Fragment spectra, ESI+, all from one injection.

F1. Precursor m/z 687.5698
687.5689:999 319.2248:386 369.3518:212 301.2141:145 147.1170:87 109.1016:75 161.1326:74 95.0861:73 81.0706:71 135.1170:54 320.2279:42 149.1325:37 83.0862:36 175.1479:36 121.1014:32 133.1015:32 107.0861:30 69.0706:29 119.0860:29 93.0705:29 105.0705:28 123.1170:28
Tentative composition C45H76NaO3+. (p = 0.57). tR 11.8 min.
Peaks:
69.0706 = C5H9+
81.0706 = C6H9+
83.0862 = C6H11+
93.0705 = C7H9+
95.0861 = C7H11+
105.0705 = C8H9+
107.0861 = C8H11+
109.1016 = C8H13+
119.0860 = C9H11+
121.1014 = C9H13+
123.1170 = C9H15+
133.1015 = C10H13+
135.1170 = C10H15+
147.1170 = C11H15+
149.1325 = C11H17+
161.1326 = C12H17+
175.1479 = C13H19+
301.2141 = C18H30NaO2+
319.2248 = C18H32NaO3+
687.5689 = C45H76NaO3+ (precursor)

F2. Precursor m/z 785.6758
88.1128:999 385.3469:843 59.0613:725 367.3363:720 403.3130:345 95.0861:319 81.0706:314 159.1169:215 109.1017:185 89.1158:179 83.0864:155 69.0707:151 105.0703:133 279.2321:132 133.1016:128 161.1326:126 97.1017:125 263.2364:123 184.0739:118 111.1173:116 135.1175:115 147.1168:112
Tentative composition C49H89N2O5+. Another ion of the same compound would help confirm this. (p = 0.53). tR 11.8 min.
Peaks:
59.0613 = C2H7N2+
69.0707 = C5H9+
81.0706 = C6H9+
83.0864 = C6H11+
88.1128 = C5H14N+
95.0861 = C7H11+
97.1017 = C7H13+
105.0703 = C8H9+
109.1017 = C8H13+
111.1173 = C8H15+
133.1016 = C10H13+
135.1175 = C10H15+
147.1168 = C11H15+
159.1169 = C12H15+
161.1326 = C12H17+
184.0739 = C9H12O4+•
263.2364 = C18H31O+
279.2321 = C18H31O2+
367.3363 = C27H43+
385.3469 = C27H45O+
403.3130 = C28H39N2+

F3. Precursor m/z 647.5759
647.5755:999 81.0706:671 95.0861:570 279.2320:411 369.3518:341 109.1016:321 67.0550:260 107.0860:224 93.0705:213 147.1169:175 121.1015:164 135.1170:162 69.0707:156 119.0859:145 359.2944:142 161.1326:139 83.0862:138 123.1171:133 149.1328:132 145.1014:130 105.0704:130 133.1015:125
A weak lead: CE 18:3, C45H74O2, [M+H]+. (p = 0.58). tR 11.8 min.
Peaks:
67.0550 = C5H7+
69.0707 = C5H9+
81.0706 = C6H9+
83.0862 = C6H11+
93.0705 = C7H9+
95.0861 = C7H11+
105.0704 = C8H9+
107.0860 = C8H11+
109.1016 = C8H13+
119.0859 = C9H11+
121.1015 = C9H13+
123.1171 = C9H15+
133.1015 = C10H13+
135.1170 = C10H15+
145.1014 = C11H13+
147.1169 = C11H15+
149.1328 = C11H17+
161.1326 = C12H17+
279.2320 = C18H31O2+
359.2944 = C24H39O2+
369.3518 = C27H45+
647.5755 = C45H75O2+ (precursor)

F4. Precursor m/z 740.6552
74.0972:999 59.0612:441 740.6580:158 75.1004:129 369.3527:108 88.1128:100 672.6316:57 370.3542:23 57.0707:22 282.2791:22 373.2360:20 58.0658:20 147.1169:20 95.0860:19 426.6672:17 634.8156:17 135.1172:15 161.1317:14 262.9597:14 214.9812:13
Tentative composition C48H86NO4+. This scan alone may not settle the call. (p = 0.67). tR 11.8 min.
Peaks:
369.3527 = C27H45+
672.6316 = C44H82NO3+ (loss of C4H4O)
740.6580 = C48H86NO4+ (precursor)

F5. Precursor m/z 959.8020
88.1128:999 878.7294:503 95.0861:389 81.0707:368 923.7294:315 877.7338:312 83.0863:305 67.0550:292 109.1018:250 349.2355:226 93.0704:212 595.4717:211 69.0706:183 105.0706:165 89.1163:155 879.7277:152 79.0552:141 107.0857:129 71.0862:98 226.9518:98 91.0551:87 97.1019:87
Tentative composition C58H107N2O8+. Another ion of the same compound would help confirm this. (p = 0.66). tR 11.8 min.
Peaks:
67.0550 = C5H7+
69.0706 = C5H9+
71.0862 = C5H11+
79.0552 = C6H7+
81.0707 = C6H9+
83.0863 = C6H11+
88.1128 = C5H14N+
91.0551 = C7H7+
93.0704 = C7H9+
95.0861 = C7H11+
97.1019 = C7H13+
105.0706 = C8H9+
107.0857 = C8H11+
109.1018 = C8H13+
349.2355 = C16H33N2O6+
595.4717 = C34H63N2O6+
877.7338 = C57H97O6+ (loss of CH10N2O2)
878.7294 = C56H96NO6+ (loss of C2H11NO2)
879.7277 = C55H95N2O6+ (loss of C3H12O2)

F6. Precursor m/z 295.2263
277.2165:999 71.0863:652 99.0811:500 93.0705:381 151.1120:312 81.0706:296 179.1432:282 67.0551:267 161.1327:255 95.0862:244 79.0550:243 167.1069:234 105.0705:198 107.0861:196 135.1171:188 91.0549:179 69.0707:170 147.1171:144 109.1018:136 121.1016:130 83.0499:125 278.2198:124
C18H31O3+; most likely C18H30O3 as [M+H]+. No structure assigned. (p = 0.96). tR 11.8 min.
Peaks:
67.0551 = C5H7+
69.0707 = C5H9+
71.0863 = C5H11+
79.0550 = C6H7+
81.0706 = C6H9+
83.0499 = C5H7O+
91.0549 = C7H7+
93.0705 = C7H9+
95.0862 = C7H11+
99.0811 = C6H11O+ (loss of C12H20O2)
105.0705 = C8H9+ (loss of C10H22O3)
107.0861 = C8H11+ (loss of C10H20O3)
109.1018 = C8H13+ (loss of C10H18O3)
121.1016 = C9H13+ (loss of C9H18O3)
135.1171 = C10H15+ (loss of C8H16O3)
147.1171 = C11H15+ (loss of C7H16O3)
151.1120 = C10H15O+ (loss of C8H16O2)
161.1327 = C12H17+ (loss of C6H14O3)
167.1069 = C10H15O2+ (loss of C8H16O)
179.1432 = C12H19O+ (loss of C6H12O2)
277.2165 = C18H29O2+ (loss of H2O)

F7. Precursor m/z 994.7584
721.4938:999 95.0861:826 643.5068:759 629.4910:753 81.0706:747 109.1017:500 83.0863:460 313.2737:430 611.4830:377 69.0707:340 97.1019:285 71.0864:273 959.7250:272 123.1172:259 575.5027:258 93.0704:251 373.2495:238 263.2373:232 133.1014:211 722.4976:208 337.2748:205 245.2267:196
Mass differences fit H2O + NH3 to 959.7250. Small ions: 133.1014 C10H13+, 123.1172 C9H15+, 109.1017 C8H13+, 97.1019 C7H13+, 95.0861 C7H11+, 93.0704 C7H9+, 83.0863 C6H11+, 81.0706 C6H9+, 71.0864 C5H11+, 69.0707 C5H9+. tR 11.8 min.

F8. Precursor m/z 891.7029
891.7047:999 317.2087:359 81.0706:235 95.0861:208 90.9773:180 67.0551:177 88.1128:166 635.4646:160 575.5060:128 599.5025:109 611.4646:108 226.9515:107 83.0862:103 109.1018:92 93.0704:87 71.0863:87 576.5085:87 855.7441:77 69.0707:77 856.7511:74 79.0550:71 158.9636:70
Tentative composition C55H96NaO7+. tR 11.8 min.
Peaks:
67.0551 = C5H7+
69.0707 = C5H9+
71.0863 = C5H11+
79.0550 = C6H7+
81.0706 = C6H9+
83.0862 = C6H11+
93.0704 = C7H9+
95.0861 = C7H11+
109.1018 = C8H13+
317.2087 = C18H30NaO3+
611.4646 = C37H64NaO5+
635.4646 = C39H64NaO5+
891.7047 = C55H96NaO7+ (precursor)

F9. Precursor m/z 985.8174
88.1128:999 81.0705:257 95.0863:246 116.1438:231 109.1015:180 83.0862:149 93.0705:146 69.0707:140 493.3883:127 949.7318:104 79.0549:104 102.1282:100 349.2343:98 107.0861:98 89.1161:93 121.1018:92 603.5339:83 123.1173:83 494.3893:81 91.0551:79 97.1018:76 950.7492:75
Small ions: 123.1173 C9H15+, 121.1018 C9H13+, 116.1438 C7H18N+, 109.1015 C8H13+, 107.0861 C8H11+, 102.1282 C6H16N+, 97.1018 C7H13+, 95.0863 C7H11+, 93.0705 C7H9+, 91.0551 C7H7+, 88.1128 C5H14N+, 83.0862 C6H11+, 81.0705 C6H9+, 79.0549 C6H7+, 69.0707 C5H9+. tR 11.8 min.

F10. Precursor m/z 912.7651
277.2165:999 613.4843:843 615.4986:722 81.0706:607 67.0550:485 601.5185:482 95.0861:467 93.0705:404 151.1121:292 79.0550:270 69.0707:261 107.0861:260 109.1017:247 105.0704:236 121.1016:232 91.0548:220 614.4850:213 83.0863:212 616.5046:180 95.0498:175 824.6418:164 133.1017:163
Tentative composition C57H102NO7+. tR 11.8 min.
Peaks:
67.0550 = C5H7+
69.0707 = C5H9+
79.0550 = C6H7+
81.0706 = C6H9+
83.0863 = C6H11+
91.0548 = C7H7+
93.0705 = C7H9+
95.0498 = C6H7O+
95.0861 = C7H11+
105.0704 = C8H9+
107.0861 = C8H11+
109.1017 = C8H13+
121.1016 = C9H13+
133.1017 = C10H13+
151.1121 = C10H15O+
277.2165 = C18H29O2+
601.5185 = C39H69O4+
613.4843 = C39H65O5+
615.4986 = C39H67O5+

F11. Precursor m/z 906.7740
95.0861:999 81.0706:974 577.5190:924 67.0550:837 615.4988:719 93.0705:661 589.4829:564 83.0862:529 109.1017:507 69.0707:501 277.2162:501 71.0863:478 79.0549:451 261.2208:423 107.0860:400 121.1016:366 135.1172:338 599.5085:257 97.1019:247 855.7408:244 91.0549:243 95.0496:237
Tentative composition C55H104NO8+. tR 11.8 min.
Peaks:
67.0550 = C5H7+
69.0707 = C5H9+
71.0863 = C5H11+
79.0549 = C6H7+
81.0706 = C6H9+
83.0862 = C6H11+
91.0549 = C7H7+
93.0705 = C7H9+
95.0496 = C6H7O+
95.0861 = C7H11+
97.1019 = C7H13+
107.0860 = C8H11+
109.1017 = C8H13+
121.1016 = C9H13+
135.1172 = C10H15+
261.2208 = C18H29O+
277.2162 = C18H29O2+
577.5190 = C37H69O4+
589.4829 = C37H65O5+

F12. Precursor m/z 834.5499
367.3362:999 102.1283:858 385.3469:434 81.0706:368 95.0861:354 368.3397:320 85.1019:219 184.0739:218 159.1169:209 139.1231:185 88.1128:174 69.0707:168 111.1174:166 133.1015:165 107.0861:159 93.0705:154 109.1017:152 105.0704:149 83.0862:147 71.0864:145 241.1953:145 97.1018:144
Small ions: 159.1169 C12H15+, 139.1231 C8H15N2+, 133.1015 C10H13+, 111.1174 C8H15+, 109.1017 C8H13+, 107.0861 C8H11+, 105.0704 C8H9+, 102.1283 C6H16N+, 97.1018 C7H13+, 95.0861 C7H11+, 93.0705 C7H9+, 88.1128 C5H14N+, 85.1019 C6H13+, 83.0862 C6H11+, 81.0706 C6H9+, 71.0864 C5H11+, 69.0707 C5H9+. tR 11.8 min.

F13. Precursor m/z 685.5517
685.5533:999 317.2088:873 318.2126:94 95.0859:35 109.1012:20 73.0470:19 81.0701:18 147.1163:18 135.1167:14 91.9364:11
C45H74NaO3+; most likely C45H74O3 as [M+Na]+. No structure assigned. (p = 0.81). tR 11.9 min.
Peaks:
317.2088 = C18H30NaO3+
685.5533 = C45H74NaO3+ (precursor)

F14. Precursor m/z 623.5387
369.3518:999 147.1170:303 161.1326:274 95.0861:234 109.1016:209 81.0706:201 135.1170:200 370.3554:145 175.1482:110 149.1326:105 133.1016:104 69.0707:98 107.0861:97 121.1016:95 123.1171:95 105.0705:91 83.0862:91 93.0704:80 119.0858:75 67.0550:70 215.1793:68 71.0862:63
A weak lead: CE 15:2;O, C42H70O3, [M+H]+. (p = 0.53). tR 11.9 min.
Peaks:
67.0550 = C5H7+
69.0707 = C5H9+
71.0862 = C5H11+
81.0706 = C6H9+
83.0862 = C6H11+
93.0704 = C7H9+
95.0861 = C7H11+
105.0705 = C8H9+
107.0861 = C8H11+
109.1016 = C8H13+
119.0858 = C9H11+
121.1016 = C9H13+
123.1171 = C9H15+
133.1016 = C10H13+
135.1170 = C10H15+
147.1170 = C11H15+
149.1326 = C11H17+
161.1326 = C12H17+
175.1482 = C13H19+
215.1793 = C16H23+
369.3518 = C27H45+

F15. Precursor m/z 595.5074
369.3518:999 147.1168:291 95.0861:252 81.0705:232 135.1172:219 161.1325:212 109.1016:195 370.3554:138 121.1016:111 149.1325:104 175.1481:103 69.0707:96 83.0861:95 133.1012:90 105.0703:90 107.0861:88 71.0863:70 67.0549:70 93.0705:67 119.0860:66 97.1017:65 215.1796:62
Tentative formulas, best first: C40H67O3+, score 0.65. If right, neutral C40H66O3, [M+H]+. If C40H67O3+: fragments: 369.3518 C27H45+, 215.1796 C16H23+, 175.1481 C13H19+, 161.1325 C12H17+, 149.1325 C11H17+, 147.1168 C11H15+, 135.1172 C10H15+, 133.1012 C10H13+, 121.1016 C9H13+, 119.0860 C9H11+, 109.1016 C8H13+, 107.0861 C8H11+, 105.0703 C8H9+, 97.1017 C7H13+, 95.0861 C7H11+, 93.0705 C7H9+, 83.0861 C6H11+, 81.0705 C6H9+, 71.0863 C5H11+, 69.0707 C5H9+, 67.0549 C5H7+. tR 11.9 min.

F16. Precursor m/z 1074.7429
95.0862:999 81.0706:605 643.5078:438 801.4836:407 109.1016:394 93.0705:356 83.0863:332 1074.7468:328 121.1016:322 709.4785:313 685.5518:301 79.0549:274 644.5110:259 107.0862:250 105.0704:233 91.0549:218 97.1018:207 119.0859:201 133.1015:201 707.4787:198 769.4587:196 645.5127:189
Small ions: 133.1015 C10H13+, 121.1016 C9H13+, 119.0859 C9H11+, 109.1016 C8H13+, 107.0862 C8H11+, 105.0704 C8H9+, 97.1018 C7H13+, 95.0862 C7H11+, 93.0705 C7H9+, 91.0549 C7H7+, 83.0863 C6H11+, 81.0706 C6H9+, 79.0549 C6H7+. Possible markers: 91.0549 (benzyl or tropylium). tR 11.9 min.

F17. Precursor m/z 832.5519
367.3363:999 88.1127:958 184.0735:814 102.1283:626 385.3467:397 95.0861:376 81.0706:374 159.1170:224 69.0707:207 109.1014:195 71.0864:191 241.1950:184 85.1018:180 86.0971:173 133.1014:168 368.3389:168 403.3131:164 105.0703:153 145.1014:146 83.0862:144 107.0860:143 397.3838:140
Small ions: 159.1170 C12H15+, 145.1014 C11H13+, 133.1014 C10H13+, 109.1014 C8H13+, 107.0860 C8H11+, 105.0703 C8H9+, 102.1283 C6H16N+, 95.0861 C7H11+, 88.1127 C5H14N+, 86.0971 C5H12N+, 85.1018 C6H13+, 83.0862 C6H11+, 81.0706 C6H9+, 71.0864 C5H11+, 69.0707 C5H9+. tR 11.9 min.

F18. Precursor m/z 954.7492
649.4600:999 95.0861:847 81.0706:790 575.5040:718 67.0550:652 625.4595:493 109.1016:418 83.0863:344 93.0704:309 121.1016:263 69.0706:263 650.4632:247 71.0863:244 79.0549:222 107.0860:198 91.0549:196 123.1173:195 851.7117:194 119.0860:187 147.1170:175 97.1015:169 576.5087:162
Tentative composition C57H105KNO7+. Another ion of the same compound would help confirm this. (p = 0.65). tR 11.9 min.
Peaks:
67.0550 = C5H7+
69.0706 = C5H9+
71.0863 = C5H11+
79.0549 = C6H7+
81.0706 = C6H9+
83.0863 = C6H11+
91.0549 = C7H7+
93.0704 = C7H9+
95.0861 = C7H11+
97.1015 = C7H13+
107.0860 = C8H11+
109.1016 = C8H13+
119.0860 = C9H11+
121.1016 = C9H13+
123.1173 = C9H15+
147.1170 = C11H15+
575.5040 = C37H67O4+
625.4595 = C38H66KO4+

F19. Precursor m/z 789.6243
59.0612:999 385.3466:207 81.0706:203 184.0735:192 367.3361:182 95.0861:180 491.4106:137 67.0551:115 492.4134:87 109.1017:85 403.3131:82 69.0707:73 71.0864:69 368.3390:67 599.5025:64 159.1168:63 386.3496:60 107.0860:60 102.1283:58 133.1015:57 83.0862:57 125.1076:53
Small ions: 159.1168 C12H15+, 133.1015 C10H13+, 125.1076 C7H13N2+, 109.1017 C8H13+, 107.0860 C8H11+, 102.1283 C6H16N+, 95.0861 C7H11+, 83.0862 C6H11+, 81.0706 C6H9+, 71.0864 C5H11+, 69.0707 C5H9+, 67.0551 C5H7+, 59.0612 C2H7N2+. tR 11.9 min.

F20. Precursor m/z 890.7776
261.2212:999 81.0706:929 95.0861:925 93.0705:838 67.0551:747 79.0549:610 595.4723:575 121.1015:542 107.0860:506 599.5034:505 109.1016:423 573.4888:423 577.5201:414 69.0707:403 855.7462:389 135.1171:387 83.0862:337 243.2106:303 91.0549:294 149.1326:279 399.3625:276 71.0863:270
Tentative composition C55H104NO7+. tR 11.9 min.
Peaks:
67.0551 = C5H7+
69.0707 = C5H9+
71.0863 = C5H11+
79.0549 = C6H7+
81.0706 = C6H9+
83.0862 = C6H11+
91.0549 = C7H7+
93.0705 = C7H9+
95.0861 = C7H11+
107.0860 = C8H11+
109.1016 = C8H13+
121.1015 = C9H13+
135.1171 = C10H15+
149.1326 = C11H17+
243.2106 = C18H27+
261.2212 = C18H29O+
399.3625 = C28H47O+
573.4888 = C37H65O4+
577.5201 = C37H69O4+
855.7462 = C55H99O6+ (loss of H2O + NH3)

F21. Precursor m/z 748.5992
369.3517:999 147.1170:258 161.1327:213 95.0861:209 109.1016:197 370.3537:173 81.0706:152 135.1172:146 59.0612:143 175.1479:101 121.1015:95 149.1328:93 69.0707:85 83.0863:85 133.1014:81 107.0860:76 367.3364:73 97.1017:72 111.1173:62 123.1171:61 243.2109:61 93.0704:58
Small ions: 161.1327 C12H17+, 149.1328 C11H17+, 147.1170 C11H15+, 135.1172 C10H15+, 133.1014 C10H13+, 123.1171 C9H15+, 121.1015 C9H13+, 111.1173 C8H15+, 109.1016 C8H13+, 107.0860 C8H11+, 97.1017 C7H13+, 95.0861 C7H11+, 93.0704 C7H9+, 83.0863 C6H11+, 81.0706 C6H9+, 69.0707 C5H9+, 59.0612 C2H7N2+. tR 11.9 min.

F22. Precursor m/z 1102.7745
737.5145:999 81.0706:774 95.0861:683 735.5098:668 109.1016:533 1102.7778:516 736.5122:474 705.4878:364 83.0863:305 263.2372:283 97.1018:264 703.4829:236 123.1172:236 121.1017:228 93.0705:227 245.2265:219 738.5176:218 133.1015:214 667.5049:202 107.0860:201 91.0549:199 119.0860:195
Small ions: 133.1015 C10H13+, 123.1172 C9H15+, 121.1017 C9H13+, 119.0860 C9H11+, 109.1016 C8H13+, 107.0860 C8H11+, 97.1018 C7H13+, 95.0861 C7H11+, 93.0705 C7H9+, 91.0549 C7H7+, 83.0863 C6H11+, 81.0706 C6H9+. Possible markers: 91.0549 (benzyl or tropylium). tR 11.9 min.

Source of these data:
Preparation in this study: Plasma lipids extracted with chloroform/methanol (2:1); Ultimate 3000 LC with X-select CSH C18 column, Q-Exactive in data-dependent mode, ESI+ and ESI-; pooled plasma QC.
Run type: pooled QC
Study: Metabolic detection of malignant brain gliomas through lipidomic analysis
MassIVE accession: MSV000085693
